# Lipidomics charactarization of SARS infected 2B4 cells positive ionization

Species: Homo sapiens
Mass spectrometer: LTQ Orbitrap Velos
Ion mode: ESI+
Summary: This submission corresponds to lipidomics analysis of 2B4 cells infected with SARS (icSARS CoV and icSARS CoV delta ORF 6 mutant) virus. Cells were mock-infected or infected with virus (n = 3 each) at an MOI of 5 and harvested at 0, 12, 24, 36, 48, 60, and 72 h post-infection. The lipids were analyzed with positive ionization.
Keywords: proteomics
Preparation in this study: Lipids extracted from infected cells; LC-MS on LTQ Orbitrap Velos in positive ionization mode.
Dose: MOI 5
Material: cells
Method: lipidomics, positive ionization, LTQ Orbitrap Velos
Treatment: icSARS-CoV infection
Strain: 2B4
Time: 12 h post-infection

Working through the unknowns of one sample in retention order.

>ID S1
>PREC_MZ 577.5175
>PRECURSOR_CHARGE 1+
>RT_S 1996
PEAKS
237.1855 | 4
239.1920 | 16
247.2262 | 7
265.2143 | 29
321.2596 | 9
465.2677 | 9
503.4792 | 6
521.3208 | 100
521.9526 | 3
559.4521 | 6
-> Ion formula probably C37H69O4+. A better scan would help confirm this. Some main peaks are unassigned, so the spectrum may be mixed.

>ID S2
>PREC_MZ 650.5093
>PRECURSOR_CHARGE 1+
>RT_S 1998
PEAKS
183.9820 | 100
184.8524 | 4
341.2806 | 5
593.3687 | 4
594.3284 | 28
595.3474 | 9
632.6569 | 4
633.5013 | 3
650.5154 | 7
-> Likely inorganic or metal-containing ion. (p = 0.80)

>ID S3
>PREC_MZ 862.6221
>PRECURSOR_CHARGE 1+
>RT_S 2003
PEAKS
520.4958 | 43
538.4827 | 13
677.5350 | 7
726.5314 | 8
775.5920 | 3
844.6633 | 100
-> Ion formula probably C46H88NO13+. A better scan would help confirm this. Some main peaks are unassigned, so the spectrum may be mixed.

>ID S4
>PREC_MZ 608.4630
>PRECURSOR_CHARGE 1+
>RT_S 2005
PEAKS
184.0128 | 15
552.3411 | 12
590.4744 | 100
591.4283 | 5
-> Ion formula probably C32H67NO7P+. A better scan would help confirm this. Some main peaks are unassigned, so the spectrum may be mixed.

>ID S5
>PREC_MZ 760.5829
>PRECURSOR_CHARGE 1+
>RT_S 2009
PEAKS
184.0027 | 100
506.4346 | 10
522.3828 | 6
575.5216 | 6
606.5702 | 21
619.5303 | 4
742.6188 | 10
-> Ion formula probably C42H83NO8P+.

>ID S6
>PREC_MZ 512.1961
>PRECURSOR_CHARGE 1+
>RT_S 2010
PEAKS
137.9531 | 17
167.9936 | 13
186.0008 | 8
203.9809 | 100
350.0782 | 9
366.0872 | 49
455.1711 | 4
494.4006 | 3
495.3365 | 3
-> The ion is C20H34NO14+. A better scan would help confirm this. Some main peaks are unassigned, so the spectrum may be mixed.

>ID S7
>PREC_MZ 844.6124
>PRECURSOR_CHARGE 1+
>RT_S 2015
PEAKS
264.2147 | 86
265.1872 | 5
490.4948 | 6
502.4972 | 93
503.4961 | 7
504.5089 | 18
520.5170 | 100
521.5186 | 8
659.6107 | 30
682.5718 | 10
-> A weak lead: Hex2Cer 34:1;O2, C46H87NO13, [M+H-H2O]+. A better scan would help confirm this. (p = 0.70).
Peak formulas, by exact mass: 502.4972 C34H64NO+ | 490.4948 C33H64NO+ | 264.2147 C13H30NO4+

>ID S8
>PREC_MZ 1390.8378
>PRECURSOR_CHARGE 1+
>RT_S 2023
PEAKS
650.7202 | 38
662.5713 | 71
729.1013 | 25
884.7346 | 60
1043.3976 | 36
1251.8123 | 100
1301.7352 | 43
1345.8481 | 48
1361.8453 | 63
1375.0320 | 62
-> [M+NH4]+ of C66H120N2O27; a weak lead is CCCCCCCCCCCCCC=CC(O)C(COC1OC(CO)C(OC2OC(CO)C(O)C(OC3OC(CO)C(OC4OC(CO)C(O)C(O)C4OC4OC(C)C(O)C(O)C4O)C(O)C3NC(C)=O)C2O)C(O)C1O)NC(=O)CCCCCCCCCCCCCCC or something close to it. Likely class: Sphingolipids. This ion alone may not settle the call. (p = 0.52).
Peak formulas, by exact mass: 1361.8453 C65H123N3O26+• | 1345.8481 C65H123N3O25+•
